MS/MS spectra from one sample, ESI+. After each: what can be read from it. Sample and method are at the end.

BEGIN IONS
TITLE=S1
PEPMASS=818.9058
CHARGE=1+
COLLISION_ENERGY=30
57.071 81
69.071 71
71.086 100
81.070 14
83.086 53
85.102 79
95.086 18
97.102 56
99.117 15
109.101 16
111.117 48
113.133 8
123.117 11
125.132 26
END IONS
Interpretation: By mass alone: 125.132 C9H17+, 113.133 C8H17+, 111.117 C8H15+, 109.101 C8H13+, 99.117 C7H15+, 97.102 C7H13+, 95.086 C7H11+, 85.102 C6H13+, 83.086 C6H11+, 81.070 C6H9+, 71.086 C5H11+, 69.071 C5H9+. RT = 21.7 min

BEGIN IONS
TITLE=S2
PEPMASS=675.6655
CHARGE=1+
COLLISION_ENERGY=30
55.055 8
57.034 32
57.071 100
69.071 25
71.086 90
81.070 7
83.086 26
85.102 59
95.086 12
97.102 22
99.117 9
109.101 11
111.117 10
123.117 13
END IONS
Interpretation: By mass alone: 111.117 C8H15+, 109.101 C8H13+, 99.117 C7H15+, 97.102 C7H13+, 95.086 C7H11+, 85.102 C6H13+, 83.086 C6H11+, 81.070 C6H9+, 71.086 C5H11+, 69.071 C5H9+. RT = 21.7 min

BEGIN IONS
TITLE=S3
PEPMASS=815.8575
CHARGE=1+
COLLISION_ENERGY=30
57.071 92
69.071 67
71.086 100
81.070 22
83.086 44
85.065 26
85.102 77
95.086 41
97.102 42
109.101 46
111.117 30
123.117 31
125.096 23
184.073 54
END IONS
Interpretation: By mass alone: 125.096 C8H13O+, 111.117 C8H15+, 109.101 C8H13+, 97.102 C7H13+, 95.086 C7H11+, 85.102 C6H13+, 85.065 C5H9O+, 83.086 C6H11+, 81.070 C6H9+, 71.086 C5H11+, 69.071 C5H9+. RT = 21.6 min

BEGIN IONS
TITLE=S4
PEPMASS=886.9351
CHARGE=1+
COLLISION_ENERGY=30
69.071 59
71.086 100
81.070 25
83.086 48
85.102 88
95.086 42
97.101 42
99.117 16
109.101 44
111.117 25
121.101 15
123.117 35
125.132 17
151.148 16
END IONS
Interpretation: By mass alone: 151.148 C11H19+, 125.132 C9H17+, 121.101 C9H13+, 111.117 C8H15+, 109.101 C8H13+, 99.117 C7H15+, 97.101 C7H13+, 95.086 C7H11+, 85.102 C6H13+, 83.086 C6H11+, 81.070 C6H9+, 71.086 C5H11+, 69.071 C5H9+. RT = 21.6 min

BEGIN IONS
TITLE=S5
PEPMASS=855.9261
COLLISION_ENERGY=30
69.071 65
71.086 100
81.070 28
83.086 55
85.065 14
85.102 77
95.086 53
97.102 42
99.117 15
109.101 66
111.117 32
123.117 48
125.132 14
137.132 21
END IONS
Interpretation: By mass alone: 137.132 C10H17+, 125.132 C9H17+, 111.117 C8H15+, 109.101 C8H13+, 99.117 C7H15+, 97.102 C7H13+, 95.086 C7H11+, 85.102 C6H13+, 85.065 C5H9O+, 83.086 C6H11+, 81.070 C6H9+, 71.086 C5H11+, 69.071 C5H9+. RT = 21.7 min

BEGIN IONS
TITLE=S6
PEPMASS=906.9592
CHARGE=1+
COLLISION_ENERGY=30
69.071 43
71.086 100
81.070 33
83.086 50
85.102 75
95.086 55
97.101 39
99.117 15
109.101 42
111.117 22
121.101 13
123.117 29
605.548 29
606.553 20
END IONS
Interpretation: By mass alone: 121.101 C9H13+, 111.117 C8H15+, 109.101 C8H13+, 99.117 C7H15+, 97.101 C7H13+, 95.086 C7H11+, 85.102 C6H13+, 83.086 C6H11+, 81.070 C6H9+, 71.086 C5H11+, 69.071 C5H9+. RT = 21.6 min

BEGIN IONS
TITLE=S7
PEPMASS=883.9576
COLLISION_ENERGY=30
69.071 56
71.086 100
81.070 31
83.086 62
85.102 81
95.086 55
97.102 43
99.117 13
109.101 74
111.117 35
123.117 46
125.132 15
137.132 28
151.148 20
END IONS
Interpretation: By mass alone: 137.132 C10H17+, 125.132 C9H17+, 111.117 C8H15+, 109.101 C8H13+, 99.117 C7H15+, 97.102 C7H13+, 95.086 C7H11+, 85.102 C6H13+, 83.086 C6H11+, 81.070 C6H9+, 71.086 C5H11+, 69.071 C5H9+. The spectrum may be mixed. RT = 21.7 min

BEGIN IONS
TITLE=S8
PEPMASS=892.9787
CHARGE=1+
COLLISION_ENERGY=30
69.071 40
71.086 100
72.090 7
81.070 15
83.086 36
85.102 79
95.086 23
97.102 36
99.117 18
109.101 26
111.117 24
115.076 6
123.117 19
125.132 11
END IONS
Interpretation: By mass alone: 125.132 C9H17+, 115.076 C6H11O2+, 111.117 C8H15+, 109.101 C8H13+, 99.117 C7H15+, 97.102 C7H13+, 95.086 C7H11+, 85.102 C6H13+, 83.086 C6H11+, 81.070 C6H9+, 71.086 C5H11+, 69.071 C5H9+. RT = 21.7 min

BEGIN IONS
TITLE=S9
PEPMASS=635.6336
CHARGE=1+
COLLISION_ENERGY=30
57.034 28 C3H5O+
57.071 98 C4H9+
69.071 12 C5H9+
71.086 100 C5H11+
81.070 9 C6H9+
83.086 13 C6H11+
85.102 60 C6H13+
95.086 17 C7H11+
97.101 8 C7H13+
99.117 8 C7H15+
109.101 11 C8H13+
123.117 9
525.179 8
581.242 11
END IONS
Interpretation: Best ion formula, uncertain: C42H83O3+. RT = 21.6 min

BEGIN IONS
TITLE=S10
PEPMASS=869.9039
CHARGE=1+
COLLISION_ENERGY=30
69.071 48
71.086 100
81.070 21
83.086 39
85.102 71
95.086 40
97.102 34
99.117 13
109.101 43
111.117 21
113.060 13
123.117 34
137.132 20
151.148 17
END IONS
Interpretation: By mass alone: 151.148 C11H19+, 137.132 C10H17+, 113.060 C6H9O2+, 111.117 C8H15+, 109.101 C8H13+, 99.117 C7H15+, 97.102 C7H13+, 95.086 C7H11+, 85.102 C6H13+, 83.086 C6H11+, 81.070 C6H9+, 71.086 C5H11+, 69.071 C5H9+. RT = 21.6 min

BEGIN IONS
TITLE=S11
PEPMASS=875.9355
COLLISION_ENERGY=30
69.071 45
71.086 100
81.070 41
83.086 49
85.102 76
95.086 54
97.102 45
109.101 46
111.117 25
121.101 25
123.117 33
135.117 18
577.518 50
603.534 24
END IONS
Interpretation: By mass alone: 135.117 C10H15+, 121.101 C9H13+, 111.117 C8H15+, 109.101 C8H13+, 97.102 C7H13+, 95.086 C7H11+, 85.102 C6H13+, 83.086 C6H11+, 81.070 C6H9+, 71.086 C5H11+, 69.071 C5H9+. RT = 21.6 min

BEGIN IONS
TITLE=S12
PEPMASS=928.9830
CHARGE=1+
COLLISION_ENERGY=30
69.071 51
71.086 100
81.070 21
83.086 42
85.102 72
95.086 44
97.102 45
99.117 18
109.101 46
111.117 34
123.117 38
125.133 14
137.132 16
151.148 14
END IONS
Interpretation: By mass alone: 151.148 C11H19+, 137.132 C10H17+, 125.133 C9H17+, 111.117 C8H15+, 109.101 C8H13+, 99.117 C7H15+, 97.102 C7H13+, 95.086 C7H11+, 85.102 C6H13+, 83.086 C6H11+, 81.070 C6H9+, 71.086 C5H11+, 69.071 C5H9+. RT = 21.7 min

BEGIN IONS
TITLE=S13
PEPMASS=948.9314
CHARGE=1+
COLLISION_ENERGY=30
69.071 32 C5H9+
71.086 100 C5H11+
81.070 17 C6H9+
83.086 34 C6H11+
85.102 94 C6H13+
95.086 26 C7H11+
97.102 27 C7H13+
99.117 17 C7H15+
109.101 29 C8H13+
111.117 19 C8H15+
123.117 21
125.133 8 C9H17+
137.132 10 C10H17+
151.148 8 C11H19+
END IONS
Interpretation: Best ion formula, uncertain: C61H122NO5+. RT = 21.7 min

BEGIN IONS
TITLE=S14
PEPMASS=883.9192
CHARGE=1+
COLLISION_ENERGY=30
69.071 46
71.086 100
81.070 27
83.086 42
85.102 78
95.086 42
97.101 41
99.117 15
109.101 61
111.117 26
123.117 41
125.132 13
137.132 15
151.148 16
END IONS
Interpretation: By mass alone: 151.148 C11H19+, 137.132 C10H17+, 125.132 C9H17+, 111.117 C8H15+, 109.101 C8H13+, 99.117 C7H15+, 97.101 C7H13+, 95.086 C7H11+, 85.102 C6H13+, 83.086 C6H11+, 81.070 C6H9+, 71.086 C5H11+, 69.071 C5H9+. RT = 21.7 min

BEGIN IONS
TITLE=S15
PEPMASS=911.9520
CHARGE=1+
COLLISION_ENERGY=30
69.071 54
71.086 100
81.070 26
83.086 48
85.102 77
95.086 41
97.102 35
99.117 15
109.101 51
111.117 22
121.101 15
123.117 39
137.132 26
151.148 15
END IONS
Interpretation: By mass alone: 151.148 C11H19+, 137.132 C10H17+, 121.101 C9H13+, 111.117 C8H15+, 109.101 C8H13+, 99.117 C7H15+, 97.102 C7H13+, 95.086 C7H11+, 85.102 C6H13+, 83.086 C6H11+, 81.070 C6H9+, 71.086 C5H11+, 69.071 C5H9+. RT = 21.7 min

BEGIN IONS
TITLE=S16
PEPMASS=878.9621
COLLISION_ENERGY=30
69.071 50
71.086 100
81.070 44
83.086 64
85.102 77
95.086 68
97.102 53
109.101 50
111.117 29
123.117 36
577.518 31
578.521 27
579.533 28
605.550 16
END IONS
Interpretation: By mass alone: 111.117 C8H15+, 109.101 C8H13+, 97.102 C7H13+, 95.086 C7H11+, 85.102 C6H13+, 83.086 C6H11+, 81.070 C6H9+, 71.086 C5H11+, 69.071 C5H9+. The spectrum may be mixed. RT = 21.7 min

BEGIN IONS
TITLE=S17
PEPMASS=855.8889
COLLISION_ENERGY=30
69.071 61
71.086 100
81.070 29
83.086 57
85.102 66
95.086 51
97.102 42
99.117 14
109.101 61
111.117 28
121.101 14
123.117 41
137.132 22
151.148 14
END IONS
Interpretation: By mass alone: 151.148 C11H19+, 137.132 C10H17+, 121.101 C9H13+, 111.117 C8H15+, 109.101 C8H13+, 99.117 C7H15+, 97.102 C7H13+, 95.086 C7H11+, 85.102 C6H13+, 83.086 C6H11+, 81.070 C6H9+, 71.086 C5H11+, 69.071 C5H9+. The spectrum may be mixed. RT = 21.7 min

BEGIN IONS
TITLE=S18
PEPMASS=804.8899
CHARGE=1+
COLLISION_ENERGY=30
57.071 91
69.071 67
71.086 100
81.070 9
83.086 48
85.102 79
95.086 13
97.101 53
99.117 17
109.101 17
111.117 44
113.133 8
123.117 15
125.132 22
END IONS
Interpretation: By mass alone: 125.132 C9H17+, 113.133 C8H17+, 111.117 C8H15+, 109.101 C8H13+, 99.117 C7H15+, 97.101 C7H13+, 95.086 C7H11+, 85.102 C6H13+, 83.086 C6H11+, 81.070 C6H9+, 71.086 C5H11+, 69.071 C5H9+. RT = 21.6 min

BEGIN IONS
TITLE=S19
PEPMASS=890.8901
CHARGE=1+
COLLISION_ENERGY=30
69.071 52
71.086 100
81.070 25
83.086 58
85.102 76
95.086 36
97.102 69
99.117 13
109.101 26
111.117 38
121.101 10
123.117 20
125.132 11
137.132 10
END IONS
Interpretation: By mass alone: 137.132 C10H17+, 125.132 C9H17+, 121.101 C9H13+, 111.117 C8H15+, 109.101 C8H13+, 99.117 C7H15+, 97.102 C7H13+, 95.086 C7H11+, 85.102 C6H13+, 83.086 C6H11+, 81.070 C6H9+, 71.086 C5H11+, 69.071 C5H9+. RT = 21.6 min

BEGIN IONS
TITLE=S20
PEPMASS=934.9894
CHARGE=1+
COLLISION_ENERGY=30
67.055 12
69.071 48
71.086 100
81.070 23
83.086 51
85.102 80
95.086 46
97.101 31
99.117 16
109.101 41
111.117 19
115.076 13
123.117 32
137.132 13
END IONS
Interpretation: By mass alone: 115.076 C6H11O2+, 111.117 C8H15+, 109.101 C8H13+, 99.117 C7H15+, 97.101 C7H13+, 95.086 C7H11+, 85.102 C6H13+, 83.086 C6H11+, 81.070 C6H9+, 71.086 C5H11+, 69.071 C5H9+, 67.055 C5H7+. RT = 21.8 min

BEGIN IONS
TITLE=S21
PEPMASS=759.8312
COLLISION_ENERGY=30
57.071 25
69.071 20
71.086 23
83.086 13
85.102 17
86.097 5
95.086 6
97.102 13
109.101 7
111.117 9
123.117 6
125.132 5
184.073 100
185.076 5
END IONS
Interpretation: By mass alone: 111.117 C8H15+, 109.101 C8H13+, 97.102 C7H13+, 95.086 C7H11+, 85.102 C6H13+, 83.086 C6H11+, 71.086 C5H11+, 69.071 C5H9+. The spectrum may be mixed. RT = 21.7 min

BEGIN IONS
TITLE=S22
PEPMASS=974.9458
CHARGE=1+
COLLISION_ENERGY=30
69.071 57 C5H9+
71.086 100 C5H11+
81.070 25 C6H9+
83.086 64 C6H11+
85.102 83 C6H13+
95.086 41 C7H11+
97.102 68 C7H13+
99.117 19 C7H15+
109.101 43 C8H13+
111.117 38 C8H15+
123.117 27
125.132 11 C9H17+
135.117 11 C10H15+
151.148 10 C11H19+
END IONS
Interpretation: Best ion formula, uncertain: C63H124NO5+. RT = 21.7 min

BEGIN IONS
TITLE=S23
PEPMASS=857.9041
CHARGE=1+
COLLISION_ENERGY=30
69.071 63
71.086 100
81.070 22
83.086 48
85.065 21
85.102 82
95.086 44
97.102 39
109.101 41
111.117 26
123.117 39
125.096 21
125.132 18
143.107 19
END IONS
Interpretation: By mass alone: 125.132 C9H17+, 125.096 C8H13O+, 111.117 C8H15+, 109.101 C8H13+, 97.102 C7H13+, 95.086 C7H11+, 85.102 C6H13+, 85.065 C5H9O+, 83.086 C6H11+, 81.070 C6H9+, 71.086 C5H11+, 69.071 C5H9+. RT = 21.7 min

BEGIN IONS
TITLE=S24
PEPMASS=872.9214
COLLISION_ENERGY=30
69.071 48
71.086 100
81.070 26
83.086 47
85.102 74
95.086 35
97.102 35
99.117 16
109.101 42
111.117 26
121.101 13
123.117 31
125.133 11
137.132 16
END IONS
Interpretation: By mass alone: 137.132 C10H17+, 125.133 C9H17+, 121.101 C9H13+, 111.117 C8H15+, 109.101 C8H13+, 99.117 C7H15+, 97.102 C7H13+, 95.086 C7H11+, 85.102 C6H13+, 83.086 C6H11+, 81.070 C6H9+, 71.086 C5H11+, 69.071 C5H9+. RT = 21.6 min

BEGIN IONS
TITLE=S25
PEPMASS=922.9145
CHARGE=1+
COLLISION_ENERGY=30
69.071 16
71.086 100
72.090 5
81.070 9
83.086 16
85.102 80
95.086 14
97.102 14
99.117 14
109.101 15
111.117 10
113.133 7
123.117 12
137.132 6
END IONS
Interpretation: By mass alone: 137.132 C10H17+, 113.133 C8H17+, 111.117 C8H15+, 109.101 C8H13+, 99.117 C7H15+, 97.102 C7H13+, 95.086 C7H11+, 85.102 C6H13+, 83.086 C6H11+, 81.070 C6H9+, 71.086 C5H11+, 69.071 C5H9+. RT = 21.6 min

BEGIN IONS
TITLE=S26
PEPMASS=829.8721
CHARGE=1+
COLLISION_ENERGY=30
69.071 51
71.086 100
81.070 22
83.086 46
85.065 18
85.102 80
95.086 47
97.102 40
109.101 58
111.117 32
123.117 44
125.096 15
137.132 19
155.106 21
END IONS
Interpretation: By mass alone: 137.132 C10H17+, 125.096 C8H13O+, 111.117 C8H15+, 109.101 C8H13+, 97.102 C7H13+, 95.086 C7H11+, 85.102 C6H13+, 85.065 C5H9O+, 83.086 C6H11+, 81.070 C6H9+, 71.086 C5H11+, 69.071 C5H9+. RT = 21.7 min

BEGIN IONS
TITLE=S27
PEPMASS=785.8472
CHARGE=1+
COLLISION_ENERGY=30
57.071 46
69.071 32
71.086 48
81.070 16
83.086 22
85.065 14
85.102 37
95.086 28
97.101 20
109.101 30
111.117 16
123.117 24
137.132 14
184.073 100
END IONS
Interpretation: By mass alone: 137.132 C10H17+, 111.117 C8H15+, 109.101 C8H13+, 97.101 C7H13+, 95.086 C7H11+, 85.102 C6H13+, 85.065 C5H9O+, 83.086 C6H11+, 81.070 C6H9+, 71.086 C5H11+, 69.071 C5H9+. The spectrum may be mixed. RT = 21.6 min

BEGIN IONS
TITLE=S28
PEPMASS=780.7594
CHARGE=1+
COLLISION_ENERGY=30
57.071 20 C4H9+
71.086 23 C5H11+
81.070 18 C6H9+
83.086 19 C6H11+
95.086 29 C7H11+
97.102 17 C7H13+
109.101 33 C8H13+
123.117 20
135.117 33 C10H15+
147.117 43 C11H15+
161.132 42 C12H17+
175.148 24 C13H19+
369.351 100 C27H45+
370.354 27
END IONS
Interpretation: Likely the lipid CE 26:1 (C53H94O2, [M+NH4]+). RT = 21.6 min

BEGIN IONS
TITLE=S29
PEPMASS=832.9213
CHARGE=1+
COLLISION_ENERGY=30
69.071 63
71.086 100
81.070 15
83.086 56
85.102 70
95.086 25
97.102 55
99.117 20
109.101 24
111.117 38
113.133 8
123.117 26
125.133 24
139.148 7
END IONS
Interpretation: By mass alone: 139.148 C10H19+, 125.133 C9H17+, 113.133 C8H17+, 111.117 C8H15+, 109.101 C8H13+, 99.117 C7H15+, 97.102 C7H13+, 95.086 C7H11+, 85.102 C6H13+, 83.086 C6H11+, 81.070 C6H9+, 71.086 C5H11+, 69.071 C5H9+. RT = 21.8 min

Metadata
Sample origin: Cricetulus griseus
Instrument: Thermo Q Exactive Orbitrap
Material: Golgi membrane from CHO cells
Extract: acidified chloroform/methanol (1:2)
Sample metadata: chromatography: Reversed phase; ACQUITY BEH C8 column (2.1 × 100 mm, 1.7 µm); Golgi membrane sample
Data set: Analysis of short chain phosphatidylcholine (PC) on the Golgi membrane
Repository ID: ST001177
